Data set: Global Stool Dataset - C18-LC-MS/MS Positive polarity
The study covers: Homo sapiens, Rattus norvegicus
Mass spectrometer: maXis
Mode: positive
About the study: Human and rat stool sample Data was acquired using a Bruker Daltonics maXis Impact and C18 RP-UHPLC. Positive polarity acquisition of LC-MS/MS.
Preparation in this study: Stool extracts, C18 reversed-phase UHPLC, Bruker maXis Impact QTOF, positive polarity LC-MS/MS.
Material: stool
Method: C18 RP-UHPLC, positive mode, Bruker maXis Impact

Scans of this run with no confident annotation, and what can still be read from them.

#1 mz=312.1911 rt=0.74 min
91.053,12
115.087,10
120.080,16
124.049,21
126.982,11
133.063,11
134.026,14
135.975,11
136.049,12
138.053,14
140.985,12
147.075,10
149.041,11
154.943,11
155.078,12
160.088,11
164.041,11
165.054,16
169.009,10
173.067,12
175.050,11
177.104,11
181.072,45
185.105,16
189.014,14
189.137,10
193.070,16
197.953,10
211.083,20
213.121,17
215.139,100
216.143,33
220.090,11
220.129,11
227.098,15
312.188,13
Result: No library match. Formula: undetermined. Low-mass fragments fit 147.075 C5H11N2O3+, 115.087 C5H11N2O+.

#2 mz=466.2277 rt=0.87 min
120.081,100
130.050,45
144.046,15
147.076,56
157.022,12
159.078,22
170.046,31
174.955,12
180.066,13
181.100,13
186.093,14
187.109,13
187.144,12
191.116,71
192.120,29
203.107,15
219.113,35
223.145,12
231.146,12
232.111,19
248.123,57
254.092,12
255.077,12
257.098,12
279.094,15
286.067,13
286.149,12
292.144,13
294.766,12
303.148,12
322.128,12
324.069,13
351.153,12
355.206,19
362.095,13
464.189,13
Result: C21H32N5O7+; most likely C21H31N5O7 as [M+H]+. No structure assigned. This scan alone may not settle the call.
Annotated peaks: m/z 351.153 C17H23N2O6+; m/z 324.069 C12H12N4O7+•; m/z 322.128 C16H20NO6+; m/z 303.148 C20H19N2O+; m/z 292.144 C18H18N3O+; m/z 286.149 C11H20N5O4+; m/z 286.067 C10H12N3O7+; m/z 279.094 C8H15N4O7+; m/z 257.098 C10H15N3O5+•; m/z 254.092 C14H12N3O2+; m/z 248.123 C9H18N3O5+; m/z 232.111 C17H14N+; m/z 219.113 C12H15N2O2+; m/z 203.107 C13H15O2+; m/z 191.116 C11H15N2O+; m/z 187.144 C9H19N2O2+; m/z 187.109 C11H13N3+•; m/z 181.100 C14H13+; m/z 180.066 C12H8N2+•; m/z 159.078 C9H9N3+•; m/z 147.076 C5H11N2O3+; m/z 130.050 C5H8NO3+; m/z 120.081 C8H10N+
Chance of each structure for C21H31N5O7 [M+H]+: CC(N)C(=O)NC(Cc1ccccc1)C(=O)NC(C(=O)NC(CCC(N)=O)C(=O)O)C(C)O (in silico) (0.08); CC(NC(=O)C(N)Cc1ccccc1)C(=O)NC(C(=O)NC(CCC(N)=O)C(=O)O)C(C)O (in silico) (0.03); none of these (0.89)

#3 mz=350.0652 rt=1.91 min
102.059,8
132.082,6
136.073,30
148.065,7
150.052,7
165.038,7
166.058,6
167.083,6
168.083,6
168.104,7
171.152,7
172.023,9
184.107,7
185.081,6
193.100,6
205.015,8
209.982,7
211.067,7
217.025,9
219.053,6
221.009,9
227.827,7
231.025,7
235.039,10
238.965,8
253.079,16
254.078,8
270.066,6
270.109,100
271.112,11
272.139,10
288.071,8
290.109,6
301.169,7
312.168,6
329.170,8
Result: Tentative composition C12H12N7O4S+.
Annotated peaks: m/z 288.071 C12H10N5O4+ (loss of H2N2S); m/z 270.109 C12H12N7O+ (loss of SO3); m/z 254.078 C11H8N7O+ (loss of CH4O3S); m/z 235.039 C8H7N6OS+; m/z 185.081 C10H9N4+
Chance of each structure for C12H11N7O4S [M+H]+: Hydroxytriamterene sulfate, Nc1nc(N)c2nc(-c3ccc(OS(=O)(=O)O)cc3)c(N)nc2n1 (0.26); none of these (0.74)
